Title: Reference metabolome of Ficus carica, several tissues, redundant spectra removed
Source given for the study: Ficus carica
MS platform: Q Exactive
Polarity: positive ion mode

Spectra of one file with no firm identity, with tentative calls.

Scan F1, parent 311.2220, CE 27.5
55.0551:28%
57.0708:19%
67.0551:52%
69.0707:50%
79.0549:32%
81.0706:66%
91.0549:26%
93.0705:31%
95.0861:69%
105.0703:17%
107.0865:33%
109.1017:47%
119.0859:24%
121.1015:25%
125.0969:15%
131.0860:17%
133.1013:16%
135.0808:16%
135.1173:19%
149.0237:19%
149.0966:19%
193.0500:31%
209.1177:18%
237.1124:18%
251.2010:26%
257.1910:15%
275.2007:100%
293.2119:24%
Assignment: Precursor loses H2O to 293.2119, 2 H2O to 275.2007, 3 H2O to 257.1910, C2H4O2 to 251.2010. By mass alone: 149.0966 C10H13O+, 135.1173 C10H15+, 135.0808 C9H11O+, 133.1013 C10H13+, 121.1015 C9H13+, 119.0859 C9H11+, 109.1017 C8H13+, 105.0703 C8H9+, 95.0861 C7H11+, 93.0705 C7H9+. Formula: undetermined. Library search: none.

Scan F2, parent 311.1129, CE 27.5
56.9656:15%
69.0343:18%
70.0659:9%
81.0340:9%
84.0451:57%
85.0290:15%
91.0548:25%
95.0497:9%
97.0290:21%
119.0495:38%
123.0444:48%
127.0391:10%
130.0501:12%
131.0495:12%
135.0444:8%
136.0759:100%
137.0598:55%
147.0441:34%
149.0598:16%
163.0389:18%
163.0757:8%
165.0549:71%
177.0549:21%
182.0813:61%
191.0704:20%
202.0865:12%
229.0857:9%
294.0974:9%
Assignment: Tentative composition C15H19O7+.
Annotated peaks: 229.0857: C14H13O3+ loss of CH6O4; 191.0704: C11H11O3+; 177.0549: C10H9O3+; 165.0549: C9H9O3+; 163.0757: C10H11O2+; 163.0389: C9H7O3+; 149.0598: C9H9O2+; 147.0441: C9H7O2+; 137.0598: C8H9O2+; 135.0444: C8H7O2+; 131.0495: C9H7O+; 127.0391: C6H7O3+; 123.0444: C7H7O2+; 119.0495: C8H7O+; 97.0290: C5H5O2+; 95.0497: C6H7O+; 91.0548: C7H7+; 85.0290: C4H5O2+; 81.0340: C5H5O+; 69.0343: C4H5O+

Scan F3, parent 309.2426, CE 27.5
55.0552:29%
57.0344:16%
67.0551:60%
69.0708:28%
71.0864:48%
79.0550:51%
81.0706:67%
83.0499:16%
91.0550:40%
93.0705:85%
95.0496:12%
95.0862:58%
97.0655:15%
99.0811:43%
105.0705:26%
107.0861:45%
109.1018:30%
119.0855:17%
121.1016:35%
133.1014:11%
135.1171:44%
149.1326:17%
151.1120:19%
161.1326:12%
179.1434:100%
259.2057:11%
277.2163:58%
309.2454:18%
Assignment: A weak lead: FA 18:3;O methyl ester, C19H32O3, [M+H]+.
Annotated peaks: 309.2454: precursor; 277.2163: C18H29O2+ loss of CH4O; 259.2057: C18H27O+ loss of CH6O2; 179.1434: C12H19O+; 161.1326: C12H17+; 151.1120: C10H15O+; 149.1326: C11H17+; 135.1171: C10H15+; 133.1014: C10H13+; 121.1016: C9H13+; 119.0855: C9H11+; 109.1018: C8H13+; 107.0861: C8H11+; 105.0705: C8H9+; 99.0811: C6H11O+; 97.0655: C6H9O+; 95.0862: C7H11+; 95.0496: C6H7O+; 93.0705: C7H9+; 91.0550: C7H7+; 83.0499: C5H7O+; 81.0706: C6H9+; 79.0550: C6H7+; 71.0864: C5H11+; 69.0708: C5H9+; 67.0551: C5H7+; 57.0344: C3H5O+; 55.0552: C4H7+

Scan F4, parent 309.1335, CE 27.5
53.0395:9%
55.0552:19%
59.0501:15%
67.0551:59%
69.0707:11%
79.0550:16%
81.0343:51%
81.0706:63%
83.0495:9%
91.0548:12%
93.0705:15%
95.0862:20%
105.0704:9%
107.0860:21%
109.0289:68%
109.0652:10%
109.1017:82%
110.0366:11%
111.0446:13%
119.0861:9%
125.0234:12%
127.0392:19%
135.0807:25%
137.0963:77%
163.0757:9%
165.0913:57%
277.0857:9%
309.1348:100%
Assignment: C16H21O6+; most likely C16H20O6 as [M+H]+. No structure assigned.
Annotated peaks: 309.1348: precursor; 165.0913: C10H13O2+; 163.0757: C10H11O2+; 137.0963: C9H13O+; 135.0807: C9H11O+; 127.0392: C6H7O3+; 125.0234: C6H5O3+; 119.0861: C9H11+; 111.0446: C6H7O2+; 110.0366: C6H6O2+•; 109.1017: C8H13+; 109.0652: C7H9O+; 109.0289: C6H5O2+; 107.0860: C8H11+; 105.0704: C8H9+; 95.0862: C7H11+; 93.0705: C7H9+; 91.0548: C7H7+; 83.0495: C5H7O+; 81.0706: C6H9+; 81.0343: C5H5O+; 79.0550: C6H7+; 69.0707: C5H9+; 67.0551: C5H7+; 59.0501: C3H7O+; 55.0552: C4H7+; 53.0395: C4H5+

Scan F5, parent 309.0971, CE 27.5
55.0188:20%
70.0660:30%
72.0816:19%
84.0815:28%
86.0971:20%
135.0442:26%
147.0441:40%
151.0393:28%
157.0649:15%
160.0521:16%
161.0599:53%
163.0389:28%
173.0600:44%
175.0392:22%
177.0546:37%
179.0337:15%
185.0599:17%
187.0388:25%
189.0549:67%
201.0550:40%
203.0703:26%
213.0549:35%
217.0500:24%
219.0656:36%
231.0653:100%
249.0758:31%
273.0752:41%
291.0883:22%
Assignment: Precursor loses 2 H2O to 273.0752, C2H4O2 to 249.0758, C5H8O4 to 177.0546, C6H10O5 to 147.0441. By mass alone: 84.0815 C5H10N+. Often a marker: 84.0815 (lysine or pipecolate immonium); isomers are possible. Formula: undetermined. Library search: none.

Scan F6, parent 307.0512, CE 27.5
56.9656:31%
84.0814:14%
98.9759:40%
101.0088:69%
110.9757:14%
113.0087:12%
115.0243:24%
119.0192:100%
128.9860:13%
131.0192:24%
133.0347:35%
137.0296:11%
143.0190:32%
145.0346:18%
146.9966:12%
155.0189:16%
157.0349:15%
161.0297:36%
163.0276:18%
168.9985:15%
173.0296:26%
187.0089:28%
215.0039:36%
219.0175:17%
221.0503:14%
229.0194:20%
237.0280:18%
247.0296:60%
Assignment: Precursor loses C2H4O2 to 247.0296, C3H2O3 to 221.0503, C6H8O6 to 131.0192. By mass alone: 84.0814 C5H10N+. Formula: undetermined. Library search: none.

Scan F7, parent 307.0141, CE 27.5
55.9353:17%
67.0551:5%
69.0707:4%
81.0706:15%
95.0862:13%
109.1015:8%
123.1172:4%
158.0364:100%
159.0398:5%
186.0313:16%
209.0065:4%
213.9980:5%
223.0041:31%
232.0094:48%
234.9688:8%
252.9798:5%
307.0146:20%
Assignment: By mass alone: 95.0862 C7H11+. Formula: undetermined. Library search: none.

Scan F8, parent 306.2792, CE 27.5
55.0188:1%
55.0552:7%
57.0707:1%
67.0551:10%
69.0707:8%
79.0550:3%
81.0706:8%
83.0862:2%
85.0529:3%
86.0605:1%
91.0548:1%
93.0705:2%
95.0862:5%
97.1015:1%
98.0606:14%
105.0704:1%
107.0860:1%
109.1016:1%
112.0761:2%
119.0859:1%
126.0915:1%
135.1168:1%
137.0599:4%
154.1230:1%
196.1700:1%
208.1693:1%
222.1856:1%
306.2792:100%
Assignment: C20H36NO+; most likely C20H35NO as [M+H]+. No structure assigned.
Candidates for C20H35NO [M+H]+, with the chance of each: 2-[(8Z,11Z)-heptadeca-8,11-dienyl]-4,5-dihydro-1,3-oxazole, CCCCCC=CCC=CCCCCCCCC1=NCCO1 (0.49); something else (0.51)
Annotated peaks: 306.2792: precursor; 222.1856: C14H24NO+ loss of C6H12; 208.1693: C13H22NO+ loss of C7H14; 196.1700: C12H22NO+; 154.1230: C9H16NO+; 135.1168: C10H15+; 126.0915: C7H12NO+; 119.0859: C9H11+; 112.0761: C6H10NO+; 109.1016: C8H13+; 107.0860: C8H11+; 105.0704: C8H9+; 98.0606: C5H8NO+; 97.1015: C7H13+; 95.0862: C7H11+; 93.0705: C7H9+; 91.0548: C7H7+; 86.0605: C4H8NO+; 83.0862: C6H11+; 81.0706: C6H9+; 79.0550: C6H7+; 69.0707: C5H9+; 67.0551: C5H7+; 57.0707: C4H9+; 55.0552: C4H7+; 55.0188: C3H3O+

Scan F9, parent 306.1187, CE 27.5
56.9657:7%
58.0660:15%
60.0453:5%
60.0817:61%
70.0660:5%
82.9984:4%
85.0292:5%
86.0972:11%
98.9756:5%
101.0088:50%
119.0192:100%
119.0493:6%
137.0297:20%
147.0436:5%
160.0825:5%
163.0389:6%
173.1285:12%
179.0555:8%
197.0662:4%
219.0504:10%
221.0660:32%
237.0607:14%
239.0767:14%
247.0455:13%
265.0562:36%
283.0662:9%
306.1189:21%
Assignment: Precursor loses C3H9N to 247.0455. Formula: undetermined. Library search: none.

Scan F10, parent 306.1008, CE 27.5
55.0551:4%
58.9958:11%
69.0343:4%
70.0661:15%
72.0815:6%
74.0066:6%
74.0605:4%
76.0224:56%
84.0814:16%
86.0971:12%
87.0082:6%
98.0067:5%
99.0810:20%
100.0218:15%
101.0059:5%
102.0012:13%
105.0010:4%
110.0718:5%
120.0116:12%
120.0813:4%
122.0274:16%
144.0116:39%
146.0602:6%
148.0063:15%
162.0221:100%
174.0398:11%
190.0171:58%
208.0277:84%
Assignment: C12H20NO6S+; most likely C12H19NO6S as [M+H]+. No structure assigned.
Annotated peaks: 208.0277: C6H10NO5S+ loss of C6H10O; 190.0171: C6H8NO4S+; 174.0398: C6H8NO5+; 162.0221: C5H8NO3S+; 148.0063: C4H6NO3S+; 146.0602: C9H8NO+; 144.0116: C5H6NO2S+; 122.0274: C3H8NO2S+; 120.0813: C8H10N+; 120.0116: C3H6NO2S+; 105.0010: C3H5O2S+; 102.0012: C3H4NOS+; 101.0059: C4H5OS+; 100.0218: C4H6NS+; 99.0810: C6H11O+; 98.0067: C4H4NS+; 87.0082: C3H3O3+; 86.0971: C5H12N+; 84.0814: C5H10N+; 76.0224: C2H6NS+; 74.0605: C3H8NO+; 74.0066: C2H4NS+; 72.0815: C4H10N+; 70.0661: C4H8N+; 69.0343: C4H5O+; 58.9958: C2H3S+; 55.0551: C4H7+

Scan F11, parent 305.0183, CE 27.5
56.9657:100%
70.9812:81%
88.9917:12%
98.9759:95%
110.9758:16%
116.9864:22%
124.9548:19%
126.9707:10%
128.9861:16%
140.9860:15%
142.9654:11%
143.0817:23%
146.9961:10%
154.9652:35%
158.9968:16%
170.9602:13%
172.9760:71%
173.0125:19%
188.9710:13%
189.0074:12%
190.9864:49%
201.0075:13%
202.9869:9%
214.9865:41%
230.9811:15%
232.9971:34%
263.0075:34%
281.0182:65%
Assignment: Probably not a sample metabolite as such: calcium adduct ion, CaC9H13O9+.

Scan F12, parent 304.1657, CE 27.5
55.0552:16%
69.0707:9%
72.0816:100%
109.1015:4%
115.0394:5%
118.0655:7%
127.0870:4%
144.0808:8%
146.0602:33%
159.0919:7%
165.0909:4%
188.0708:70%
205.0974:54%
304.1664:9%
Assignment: [M+H]+ of C16H21N3O3; probably Val-trp, CC(C)C(N)C(=O)NC(Cc1c[nH]c2ccccc12)C(=O)O or a near isomer.
Candidates for C16H21N3O3 [M+H]+, with the chance of each: Val-trp, CC(C)C(N)C(=O)NC(Cc1c[nH]c2ccccc12)C(=O)O (0.86); something else (0.14)
Annotated peaks: 304.1664: precursor; 205.0974: C11H13N2O2+ loss of C5H9NO; 188.0708: C11H10NO2+; 165.0909: C10H13O2+; 159.0919: C10H11N2+; 146.0602: C9H8NO+; 144.0808: C10H10N+; 127.0870: C6H11N2O+; 118.0655: C8H8N+; 115.0394: C5H7O3+; 109.1015: C8H13+; 72.0816: C4H10N+; 69.0707: C5H9+; 55.0552: C4H7+

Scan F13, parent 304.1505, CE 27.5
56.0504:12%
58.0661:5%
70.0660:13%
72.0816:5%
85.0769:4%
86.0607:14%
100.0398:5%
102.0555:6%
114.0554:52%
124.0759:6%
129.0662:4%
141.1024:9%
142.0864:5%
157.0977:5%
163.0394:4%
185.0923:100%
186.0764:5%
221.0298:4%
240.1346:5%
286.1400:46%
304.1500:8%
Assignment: Likely Nicotianamine, NC(CCNC(CCN1CCC1C(=O)O)C(=O)O)C(=O)O (C12H21N3O6, [M+H]+).
Candidates for C12H21N3O6 [M+H]+, with the chance of each: Nicotianamine, NC(CCNC(CCN1CCC1C(=O)O)C(=O)O)C(=O)O (0.74); something else (0.26)
Annotated peaks: 304.1500: precursor; 286.1400: C12H20N3O5+ loss of H2O; 240.1346: C11H18N3O3+ loss of CH2O2 + H2O; 186.0764: C8H12NO4+; 185.0923: C8H13N2O3+; 163.0394: C9H7O3+; 157.0977: C7H13N2O2+; 142.0864: C7H12NO2+; 141.1024: C7H13N2O+; 129.0662: C5H9N2O2+; 124.0759: C7H10NO+; 114.0554: C5H8NO2+; 102.0555: C4H8NO2+; 100.0398: C4H6NO2+; 86.0607: C4H8NO+; 85.0769: C4H9N2+; 72.0816: C4H10N+; 70.0660: C4H8N+; 58.0661: C3H8N+; 56.0504: C3H6N+

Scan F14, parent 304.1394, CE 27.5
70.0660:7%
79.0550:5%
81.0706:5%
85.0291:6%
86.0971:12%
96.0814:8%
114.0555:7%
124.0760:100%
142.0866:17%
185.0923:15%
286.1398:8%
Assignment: C13H22NO7+; most likely C13H21NO7 as [M+H]+. No structure assigned.
Annotated peaks: 142.0866: C7H12NO2+; 124.0760: C7H10NO+; 114.0555: C5H8NO2+; 96.0814: C6H10N+; 86.0971: C5H12N+; 85.0291: C4H5O2+; 81.0706: C6H9+; 79.0550: C6H7+; 70.0660: C4H8N+

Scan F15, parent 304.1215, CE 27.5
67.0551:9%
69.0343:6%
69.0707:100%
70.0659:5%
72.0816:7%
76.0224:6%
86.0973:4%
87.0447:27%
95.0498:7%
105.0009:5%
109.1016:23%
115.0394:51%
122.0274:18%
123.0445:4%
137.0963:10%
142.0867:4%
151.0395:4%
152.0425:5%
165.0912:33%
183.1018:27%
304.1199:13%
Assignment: Tentative composition C13H22NO5S+.
Annotated peaks: 304.1199: precursor; 183.1018: C10H15O3+; 165.0912: C10H13O2+; 151.0395: C8H7O3+; 142.0867: C7H12NO2+; 137.0963: C9H13O+; 123.0445: C7H7O2+; 122.0274: C3H8NO2S+; 115.0394: C5H7O3+; 109.1016: C8H13+; 105.0009: C3H5O2S+; 95.0498: C6H7O+; 87.0447: C4H7O2+; 86.0973: C5H12N+; 76.0224: C2H6NS+; 72.0816: C4H10N+; 70.0659: C4H8N+; 69.0707: C5H9+; 69.0343: C4H5O+; 67.0551: C5H7+

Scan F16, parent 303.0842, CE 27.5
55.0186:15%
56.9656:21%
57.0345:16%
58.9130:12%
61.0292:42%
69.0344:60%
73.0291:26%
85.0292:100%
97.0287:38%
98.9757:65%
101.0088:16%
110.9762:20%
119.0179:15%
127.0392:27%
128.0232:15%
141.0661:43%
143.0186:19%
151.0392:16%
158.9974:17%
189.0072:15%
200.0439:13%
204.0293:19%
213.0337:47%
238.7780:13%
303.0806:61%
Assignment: By mass alone: 141.0661 C6H9N2O2+, 127.0392 C6H7O3+, 97.0287 C5H5O2+. Formula: undetermined. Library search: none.

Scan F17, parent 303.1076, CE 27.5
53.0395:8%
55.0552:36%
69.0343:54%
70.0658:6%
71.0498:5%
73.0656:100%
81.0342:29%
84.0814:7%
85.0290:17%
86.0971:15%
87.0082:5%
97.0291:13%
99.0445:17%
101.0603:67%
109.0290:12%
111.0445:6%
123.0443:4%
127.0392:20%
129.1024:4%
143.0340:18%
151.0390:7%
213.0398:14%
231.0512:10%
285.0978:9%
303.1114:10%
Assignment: By mass alone: 143.0340 C6H7O4+, 127.0392 C6H7O3+, 111.0445 C6H7O2+, 109.0290 C6H5O2+, 101.0603 C5H9O2+, 99.0445 C5H7O2+, 97.0291 C5H5O2+, 86.0971 C5H12N+, 85.0290 C4H5O2+, 84.0814 C5H10N+. Often a marker: 86.0971 (leucine or isoleucine immonium); isomers are possible. Formula: undetermined. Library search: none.

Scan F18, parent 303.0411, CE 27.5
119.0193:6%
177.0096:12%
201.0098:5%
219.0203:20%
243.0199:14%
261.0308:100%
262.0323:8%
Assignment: Precursor loses C2H2O to 261.0308, C2H4O2 to 243.0199. Tentative formulas, best first: C12H12N2NaO4S+ 0.15. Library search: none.

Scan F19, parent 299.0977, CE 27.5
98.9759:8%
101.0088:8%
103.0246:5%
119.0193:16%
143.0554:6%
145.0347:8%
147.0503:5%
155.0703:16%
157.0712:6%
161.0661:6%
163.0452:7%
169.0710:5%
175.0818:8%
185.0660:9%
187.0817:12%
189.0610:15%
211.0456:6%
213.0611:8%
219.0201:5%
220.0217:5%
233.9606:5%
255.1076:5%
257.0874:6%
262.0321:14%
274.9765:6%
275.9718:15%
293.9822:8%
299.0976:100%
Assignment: Precursor loses C2H2O to 257.0874, CO2 to 255.1076. Formula: undetermined. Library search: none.
